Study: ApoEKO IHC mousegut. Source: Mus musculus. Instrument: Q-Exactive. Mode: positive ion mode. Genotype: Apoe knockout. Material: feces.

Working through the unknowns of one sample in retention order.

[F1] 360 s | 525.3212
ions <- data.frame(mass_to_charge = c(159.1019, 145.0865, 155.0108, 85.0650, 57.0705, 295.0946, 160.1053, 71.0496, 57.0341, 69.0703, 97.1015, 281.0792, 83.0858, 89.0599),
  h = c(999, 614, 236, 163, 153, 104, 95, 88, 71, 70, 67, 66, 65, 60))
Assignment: Tentative composition C25H50O9P+.
Assigned peaks: 57.0341: C3H5O+ | 57.0705: C4H9+ | 69.0703: C5H9+ | 71.0496: C4H7O+ | 83.0858: C6H11+ | 85.0650: C5H9O+ | 89.0599: C4H9O2+ | 97.1015: C7H13+ | 145.0865: C7H13O3+ | 155.0108: C3H8O5P+ | 159.1019: C8H15O3+ | 281.0792: C10H18O7P+ | 295.0946: C11H20O7P+

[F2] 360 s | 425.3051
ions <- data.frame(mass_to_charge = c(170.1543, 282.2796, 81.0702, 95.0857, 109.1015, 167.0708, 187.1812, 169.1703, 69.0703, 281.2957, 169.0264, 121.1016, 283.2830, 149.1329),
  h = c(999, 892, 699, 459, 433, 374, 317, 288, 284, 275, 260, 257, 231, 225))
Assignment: C28H41O3+; most likely C28H40O3 as [M+H]+. No structure assigned. A better scan would help confirm this. Confidence 0.81.
Ranked candidates for C28H40O3 [M+H]+: COC1=CC(=O)C(C)=C(CC=C(C)CCC=C(C)CCC=C(C)CCC=C(C)C)C1=O (36%) | COC1=CC(=O)C(CC=C(C)CCC=C(C)CCC=C(C)CCC=C(C)C)=C(C)C1=O (in silico) (3%) | none of these (61%)
Assigned peaks: 69.0703: C5H9+ | 81.0702: C6H9+ | 95.0857: C7H11+ | 109.1015: C8H13+ | 121.1016: C9H13+ | 149.1329: C11H17+ | 167.0708: C9H11O3+

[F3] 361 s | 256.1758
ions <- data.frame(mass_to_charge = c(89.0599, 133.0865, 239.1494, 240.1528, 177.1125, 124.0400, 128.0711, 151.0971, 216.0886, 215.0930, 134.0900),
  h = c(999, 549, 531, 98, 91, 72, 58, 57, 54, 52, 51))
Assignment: Likely pentaethylene glycol, OCCOCCOCCOCCOCCO (C10H22O6, [M+NH4]+). Confidence 0.87.
Ranked candidates for C10H22O6 [M+NH4]+: pentaethylene glycol, OCCOCCOCCOCCOCCO (87%) | none of these (13%)
Assigned peaks: 89.0599: C4H9O2+ | 133.0865: C6H13O3+ | 151.0971: C6H15O4+ | 177.1125: C8H17O4+ (C2H9NO2 lost) | 239.1494: C10H23O6+ (NH3 lost)

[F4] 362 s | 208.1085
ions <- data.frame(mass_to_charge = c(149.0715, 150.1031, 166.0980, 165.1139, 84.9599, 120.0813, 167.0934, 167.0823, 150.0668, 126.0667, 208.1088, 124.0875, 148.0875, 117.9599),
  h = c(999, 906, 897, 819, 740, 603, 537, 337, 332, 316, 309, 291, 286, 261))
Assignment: Tentative composition C10H14N3O2+. The call may need more than this one scan. Confidence 0.83.
Assigned peaks: 120.0813: C8H10N+ (C2H4N2O2 lost) | 124.0875: C6H10N3+ (C4H4O2 lost) | 126.0667: C5H8N3O+ (C5H6O lost) | 148.0875: C8H10N3+ (C2H4O2 lost) | 149.0715: C8H9N2O+ (C2H5NO lost) | 150.0668: C7H8N3O+ (C3H6O lost) | 150.1031: C8H12N3+ (C2H2O2 lost) | 166.0980: C8H12N3O+ (C2H2O lost) | 167.0823: C8H11N2O2+ (C2H3N lost) | 208.1088: C10H14N3O2+ precursor

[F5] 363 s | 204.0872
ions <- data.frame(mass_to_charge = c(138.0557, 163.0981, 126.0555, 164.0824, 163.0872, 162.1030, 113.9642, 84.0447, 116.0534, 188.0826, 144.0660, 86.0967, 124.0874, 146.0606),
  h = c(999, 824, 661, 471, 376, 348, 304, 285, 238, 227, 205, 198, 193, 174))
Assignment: Tentatively N-acetylglucosamine, CC(=O)NC1C(O)OC(CO)C(O)C1O (C8H15NO6, [M+H-H2O]+).

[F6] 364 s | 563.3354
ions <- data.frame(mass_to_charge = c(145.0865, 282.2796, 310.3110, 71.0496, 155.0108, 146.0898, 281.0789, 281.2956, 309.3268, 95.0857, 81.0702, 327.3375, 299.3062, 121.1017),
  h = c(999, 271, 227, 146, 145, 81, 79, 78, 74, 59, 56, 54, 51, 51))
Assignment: By mass alone: 145.0865 C7H13O3+, 121.1017 C9H13+, 95.0857 C7H11+, 81.0702 C6H9+, 71.0496 C4H7O+.

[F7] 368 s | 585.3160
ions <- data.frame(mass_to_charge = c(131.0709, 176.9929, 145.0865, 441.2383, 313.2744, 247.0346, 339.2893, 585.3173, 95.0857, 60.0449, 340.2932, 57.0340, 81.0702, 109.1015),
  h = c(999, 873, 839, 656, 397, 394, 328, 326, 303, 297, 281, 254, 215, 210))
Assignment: Tentative composition C28H51NaO9P+. Another ion of the same compound would help confirm this. Confidence 0.90.
Assigned peaks: 57.0340: C3H5O+ | 81.0702: C6H9+ | 95.0857: C7H11+ | 109.1015: C8H13+ | 131.0709: C6H11O3+ | 145.0865: C7H13O3+ | 176.9929: C3H7NaO5P+ | 247.0346: C7H13NaO6P+ | 313.2744: C19H37O3+ | 339.2893: C21H39O3+ | 441.2383: C21H39NaO6P+ | 585.3173: C28H51NaO9P+ precursor

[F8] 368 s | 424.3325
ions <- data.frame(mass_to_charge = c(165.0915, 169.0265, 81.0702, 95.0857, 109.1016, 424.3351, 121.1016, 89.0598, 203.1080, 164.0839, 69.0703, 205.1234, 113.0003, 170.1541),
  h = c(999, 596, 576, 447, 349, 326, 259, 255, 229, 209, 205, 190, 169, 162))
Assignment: By mass alone: 170.1541 C10H20NO+, 121.1016 C9H13+, 109.1016 C8H13+, 95.0857 C7H11+, 89.0598 C4H9O2+, 81.0702 C6H9+, 69.0703 C5H9+.

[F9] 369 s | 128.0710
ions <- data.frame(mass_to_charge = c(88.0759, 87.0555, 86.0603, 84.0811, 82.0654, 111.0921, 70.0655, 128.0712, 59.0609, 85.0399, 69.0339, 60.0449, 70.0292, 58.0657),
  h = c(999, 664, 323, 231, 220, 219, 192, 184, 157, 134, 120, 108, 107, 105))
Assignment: Tentative composition C6H10NO2+. Confidence 0.76.
Assigned peaks: 58.0657: C3H8N+ (C3H2O2 lost) | 60.0449: C2H6NO+ (C4H4O lost) | 69.0339: C4H5O+ (C2H5NO lost) | 70.0292: C3H4NO+ (C3H6O lost) | 70.0655: C4H8N+ (C2H2O2 lost) | 82.0654: C5H8N+ (CH2O2 lost) | 84.0811: C5H10N+ (CO2 lost) | 86.0603: C4H8NO+ (C2H2O lost) | 128.0712: C6H10NO2+ precursor

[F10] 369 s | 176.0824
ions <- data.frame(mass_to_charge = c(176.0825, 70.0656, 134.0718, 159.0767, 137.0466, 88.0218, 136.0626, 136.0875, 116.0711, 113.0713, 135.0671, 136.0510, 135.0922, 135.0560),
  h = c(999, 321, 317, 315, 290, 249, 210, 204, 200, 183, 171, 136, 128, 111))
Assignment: Tentative composition C9H10N3O+. The call may need more than this one scan.

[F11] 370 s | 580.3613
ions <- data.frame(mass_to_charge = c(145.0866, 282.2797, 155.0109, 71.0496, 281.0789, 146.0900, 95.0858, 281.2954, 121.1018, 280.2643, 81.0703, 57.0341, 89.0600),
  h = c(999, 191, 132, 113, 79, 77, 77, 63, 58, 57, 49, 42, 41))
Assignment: Tentatively the lipid PS O-22:1 (C28H54NO9P, [M+H]+). Confidence 0.53.
Assigned peaks: 57.0341: C3H5O+ | 71.0496: C4H7O+ | 81.0703: C6H9+ | 89.0600: C4H9O2+ | 95.0858: C7H11+ | 121.1018: C9H13+ | 145.0866: C7H13O3+ | 155.0109: C3H8O5P+ | 280.2643: C18H34NO+ | 281.0789: C10H18O7P+ | 282.2797: C18H36NO+

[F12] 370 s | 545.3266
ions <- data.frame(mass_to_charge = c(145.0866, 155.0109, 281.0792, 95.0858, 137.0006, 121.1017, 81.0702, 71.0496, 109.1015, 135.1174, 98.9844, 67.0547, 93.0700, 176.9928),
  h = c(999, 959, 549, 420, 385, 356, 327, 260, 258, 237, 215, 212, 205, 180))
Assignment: By mass alone: 145.0866 C7H13O3+, 135.1174 C10H15+, 121.1017 C9H13+, 109.1015 C8H13+, 95.0858 C7H11+, 93.0700 C7H9+, 81.0702 C6H9+, 71.0496 C4H7O+, 67.0547 C5H7+.

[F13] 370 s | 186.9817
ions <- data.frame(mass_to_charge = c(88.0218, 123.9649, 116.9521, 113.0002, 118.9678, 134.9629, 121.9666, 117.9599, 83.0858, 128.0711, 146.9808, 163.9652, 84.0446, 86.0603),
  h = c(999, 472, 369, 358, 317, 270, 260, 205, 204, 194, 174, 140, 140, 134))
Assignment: No confident match or formula.

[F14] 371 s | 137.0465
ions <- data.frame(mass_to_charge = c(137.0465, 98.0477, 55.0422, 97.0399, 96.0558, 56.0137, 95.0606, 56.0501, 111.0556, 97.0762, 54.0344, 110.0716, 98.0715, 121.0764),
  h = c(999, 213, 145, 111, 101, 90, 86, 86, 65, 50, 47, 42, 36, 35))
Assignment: C5H5N4O+; most likely C5H4N4O as [M+H]+. No structure assigned.

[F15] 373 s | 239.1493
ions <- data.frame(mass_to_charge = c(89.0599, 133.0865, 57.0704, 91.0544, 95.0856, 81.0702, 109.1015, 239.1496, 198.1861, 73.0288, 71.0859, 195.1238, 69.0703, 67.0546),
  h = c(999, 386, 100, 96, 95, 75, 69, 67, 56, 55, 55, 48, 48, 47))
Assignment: Likely pentaethylene glycol, OCCOCCOCCOCCOCCO (C10H22O6, [M+H]+). Confidence 0.80.
Ranked candidates for C10H22O6 [M+H]+: pentaethylene glycol, OCCOCCOCCOCCOCCO (80%) | none of these (20%)
Assigned peaks: 57.0704: C4H9+ | 67.0546: C5H7+ | 69.0703: C5H9+ | 71.0859: C5H11+ | 73.0288: C3H5O2+ | 81.0702: C6H9+ | 89.0599: C4H9O2+ | 91.0544: C7H7+ | 95.0856: C7H11+ | 109.1015: C8H13+ | 133.0865: C6H13O3+ | 195.1238: C8H19O5+ (C2H4O lost) | 239.1496: C10H23O6+ precursor

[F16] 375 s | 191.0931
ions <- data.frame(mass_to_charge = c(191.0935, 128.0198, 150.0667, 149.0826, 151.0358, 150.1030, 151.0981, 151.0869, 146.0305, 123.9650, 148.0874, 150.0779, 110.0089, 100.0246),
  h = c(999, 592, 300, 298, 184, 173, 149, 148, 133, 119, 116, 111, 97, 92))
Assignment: Tentative composition C9H11N4O+. The call may need more than this one scan. Confidence 0.84.
Assigned peaks: 148.0874: C8H10N3+ (HNCO lost) | 149.0826: C7H9N4+ (C2H2O lost) | 150.0667: C7H8N3O+ (C2H3N lost) | 151.0869: C8H11N2O+ (CN2 lost) | 191.0935: C9H11N4O+ precursor

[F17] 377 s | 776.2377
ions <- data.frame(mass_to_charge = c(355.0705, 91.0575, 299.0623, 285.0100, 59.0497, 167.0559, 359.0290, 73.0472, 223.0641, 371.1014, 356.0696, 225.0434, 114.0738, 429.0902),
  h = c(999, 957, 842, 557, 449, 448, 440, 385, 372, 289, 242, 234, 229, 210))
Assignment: By mass alone: 59.0497 C3H7O+.

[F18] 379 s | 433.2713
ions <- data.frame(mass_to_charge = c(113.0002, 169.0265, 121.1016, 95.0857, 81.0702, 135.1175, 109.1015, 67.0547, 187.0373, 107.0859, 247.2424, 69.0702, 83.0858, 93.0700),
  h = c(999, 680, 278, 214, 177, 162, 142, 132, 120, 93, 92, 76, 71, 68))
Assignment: C22H42O6P+; most likely C22H41O6P as [M+H]+. No structure assigned. Confidence 0.85.
Ranked candidates: CCCCCCCCC=CCCCCCCCC(=O)OCC1COP(=O)(OC)O1 as [M+H]+ (26%) | CCCCCC=CCC=CCCCCCCC=COCC(O)COP(=O)(O)OC as [M+H]+ (in silico) (9%) | CCCCCCCCC=CCCCCCCCC(=O)OCC(O)COP(=O)(O)OC as [M+H-H2O]+ (3%) | none of these (62%)
Assigned peaks: 67.0547: C5H7+ | 69.0702: C5H9+ | 81.0702: C6H9+ | 83.0858: C6H11+ | 93.0700: C7H9+ | 95.0857: C7H11+ | 107.0859: C8H11+ | 109.1015: C8H13+ | 113.0002: CH6O4P+ | 121.1016: C9H13+ | 135.1175: C10H15+ | 169.0265: C4H10O5P+ | 187.0373: C4H12O6P+ | 247.2424: C18H31+

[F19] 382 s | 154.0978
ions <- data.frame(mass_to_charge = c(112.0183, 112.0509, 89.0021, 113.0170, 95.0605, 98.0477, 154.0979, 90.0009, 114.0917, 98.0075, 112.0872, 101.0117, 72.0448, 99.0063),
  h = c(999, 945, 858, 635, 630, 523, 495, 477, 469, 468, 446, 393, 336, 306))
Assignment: Composition C7H12N3O+; not identified further. Confidence 0.92.
Assigned peaks: 72.0448: C3H6NO+ (C4H6N2 lost) | 95.0605: C5H7N2+ (C2H5NO lost) | 112.0509: C4H6N3O+ (C3H6 lost) | 112.0872: C5H10N3+ (C2H2O lost) | 114.0917: C6H12NO+ (CN2 lost) | 154.0979: C7H12N3O+ precursor

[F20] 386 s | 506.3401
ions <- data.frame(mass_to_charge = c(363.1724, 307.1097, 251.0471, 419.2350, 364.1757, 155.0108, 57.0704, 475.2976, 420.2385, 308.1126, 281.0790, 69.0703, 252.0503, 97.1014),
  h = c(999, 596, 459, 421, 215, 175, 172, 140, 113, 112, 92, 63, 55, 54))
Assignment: Precursor loses CH5N to 475.2976. By mass alone: 97.1014 C7H13+, 69.0703 C5H9+, 57.0704 C4H9+.

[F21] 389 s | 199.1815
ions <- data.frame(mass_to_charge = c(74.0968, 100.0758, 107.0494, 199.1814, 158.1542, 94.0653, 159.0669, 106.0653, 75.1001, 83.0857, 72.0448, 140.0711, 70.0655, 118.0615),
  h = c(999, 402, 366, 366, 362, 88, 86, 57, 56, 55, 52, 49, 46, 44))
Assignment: Tentative composition C11H23N2O+. Class: Organic carbonic acids and derivatives. Confidence 0.87.
Assigned peaks: 70.0655: C4H8N+ | 72.0448: C3H6NO+ | 74.0968: C4H12N+ | 83.0857: C6H11+ | 94.0653: C6H8N+ | 100.0758: C5H10NO+ (C6H13N lost) | 106.0653: C7H8N+ (C4H15NO lost) | 107.0494: C7H7O+ (C4H16N2 lost) | 158.1542: C9H20NO+ (C2H3N lost) | 199.1814: C11H23N2O+ precursor

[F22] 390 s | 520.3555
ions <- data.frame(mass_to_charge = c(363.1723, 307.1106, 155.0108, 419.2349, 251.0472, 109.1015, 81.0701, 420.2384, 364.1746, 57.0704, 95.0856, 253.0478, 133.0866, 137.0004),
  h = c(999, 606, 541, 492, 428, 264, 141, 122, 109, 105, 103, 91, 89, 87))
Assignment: By mass alone: 133.0866 C6H13O3+, 109.1015 C8H13+, 95.0856 C7H11+, 81.0701 C6H9+, 57.0704 C4H9+.

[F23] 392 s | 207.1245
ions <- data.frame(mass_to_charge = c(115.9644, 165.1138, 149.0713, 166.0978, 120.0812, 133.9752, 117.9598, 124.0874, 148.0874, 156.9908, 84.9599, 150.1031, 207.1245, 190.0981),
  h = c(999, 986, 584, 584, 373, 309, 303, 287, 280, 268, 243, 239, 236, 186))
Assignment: Composition C10H15N4O+; not identified further. Another ion of the same compound would help confirm this. Confidence 0.93.
Assigned peaks: 120.0812: C8H10N+ (C2H5N3O lost) | 124.0874: C6H10N3+ (C4H5NO lost) | 148.0874: C8H10N3+ (C2H5NO lost) | 149.0713: C8H9N2O+ (C2H6N2 lost) | 150.1031: C8H12N3+ (C2H3NO lost) | 165.1138: C8H13N4+ (C2H2O lost) | 166.0978: C8H12N3O+ (C2H3N lost) | 190.0981: C10H12N3O+ (NH3 lost) | 207.1245: C10H15N4O+ precursor

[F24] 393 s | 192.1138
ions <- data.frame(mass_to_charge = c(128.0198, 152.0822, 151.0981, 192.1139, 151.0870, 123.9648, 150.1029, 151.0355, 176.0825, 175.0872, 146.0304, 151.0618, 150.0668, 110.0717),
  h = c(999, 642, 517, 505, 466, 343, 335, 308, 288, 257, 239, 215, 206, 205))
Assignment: Tentative composition C10H14N3O+. The call may need more than this one scan. Confidence 0.75.
Assigned peaks: 110.0717: C5H8N3+ (C5H6O lost) | 150.0668: C7H8N3O+ (C3H6 lost) | 150.1029: C8H12N3+ (C2H2O lost) | 151.0870: C8H11N2O+ (C2H3N lost) | 152.0822: C7H10N3O+ (C3H4 lost) | 175.0872: C10H11N2O+ (NH3 lost) | 176.0825: C9H10N3O+ (CH4 lost) | 192.1139: C10H14N3O+ precursor

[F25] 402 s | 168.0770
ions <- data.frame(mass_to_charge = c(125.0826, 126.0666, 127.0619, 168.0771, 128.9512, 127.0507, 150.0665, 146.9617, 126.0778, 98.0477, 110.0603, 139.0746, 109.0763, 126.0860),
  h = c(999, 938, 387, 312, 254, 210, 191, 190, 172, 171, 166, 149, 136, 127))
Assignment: C7H10N3O2+; most likely C7H9N3O2 as [M+H]+. No structure assigned.

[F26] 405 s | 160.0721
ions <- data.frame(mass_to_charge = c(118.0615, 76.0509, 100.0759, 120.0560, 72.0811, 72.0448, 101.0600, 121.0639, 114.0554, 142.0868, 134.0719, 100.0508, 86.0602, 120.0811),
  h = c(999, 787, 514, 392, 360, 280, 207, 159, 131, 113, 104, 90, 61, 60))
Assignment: C5H10N3O3+; most likely C5H9N3O3 as [M+H]+. No structure assigned. Confidence 0.73.
Assigned peaks: 72.0448: C3H6NO+ (C2H4N2O2 lost) | 72.0811: C4H10N+ (CN2O3 lost) | 86.0602: C4H8NO+ (CH2N2O2 lost) | 100.0508: C3H6N3O+ (C2H4O2 lost) | 118.0615: C3H8N3O2+ (C2H2O lost)

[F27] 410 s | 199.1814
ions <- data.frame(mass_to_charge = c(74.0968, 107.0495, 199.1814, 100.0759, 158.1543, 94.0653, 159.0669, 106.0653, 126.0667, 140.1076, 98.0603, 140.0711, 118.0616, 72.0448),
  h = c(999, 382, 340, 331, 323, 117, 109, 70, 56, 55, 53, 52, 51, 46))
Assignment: Tentative composition C11H23N2O+. Class: Organic carbonic acids and derivatives. Confidence 0.87.
Assigned peaks: 72.0448: C3H6NO+ | 74.0968: C4H12N+ | 94.0653: C6H8N+ | 98.0603: C5H8NO+ | 100.0759: C5H10NO+ (C6H13N lost) | 106.0653: C7H8N+ (C4H15NO lost) | 107.0495: C7H7O+ (C4H16N2 lost) | 140.1076: C8H14NO+ (C3H9N lost) | 158.1543: C9H20NO+ (C2H3N lost) | 199.1814: C11H23N2O+ precursor

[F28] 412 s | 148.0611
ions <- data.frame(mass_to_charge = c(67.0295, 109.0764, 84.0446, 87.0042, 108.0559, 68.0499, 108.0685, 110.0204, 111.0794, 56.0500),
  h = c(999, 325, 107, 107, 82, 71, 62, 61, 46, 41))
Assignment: Composition C5H10NO4+; not identified further. Much of the strong signal is not assigned to this ion.

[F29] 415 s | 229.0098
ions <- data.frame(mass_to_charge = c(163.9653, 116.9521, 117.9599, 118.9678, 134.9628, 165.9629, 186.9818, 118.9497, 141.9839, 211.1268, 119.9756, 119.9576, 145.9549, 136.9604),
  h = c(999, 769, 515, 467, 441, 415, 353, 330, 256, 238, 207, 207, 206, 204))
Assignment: Likely inorganic or metal-containing ion. Confidence 0.80.
